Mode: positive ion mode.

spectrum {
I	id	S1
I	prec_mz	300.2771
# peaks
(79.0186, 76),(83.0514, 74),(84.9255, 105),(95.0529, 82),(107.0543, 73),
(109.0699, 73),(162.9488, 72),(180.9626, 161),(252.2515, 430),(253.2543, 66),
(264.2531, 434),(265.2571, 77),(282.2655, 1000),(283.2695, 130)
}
Losses from the precursor: H2O to 282.2655, 2 H2O to 264.2531. Fragments with one fitting formula: 79.0186 C5H3O+. No formula scored well. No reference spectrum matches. Retention 281 s.

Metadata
Species: Rivulariaceae (cyanobacteria)
MS platform: maXis
Sample metadata: method: C18 reversed phase LC-MS/MS, maXis Q-TOF, ESI
Study: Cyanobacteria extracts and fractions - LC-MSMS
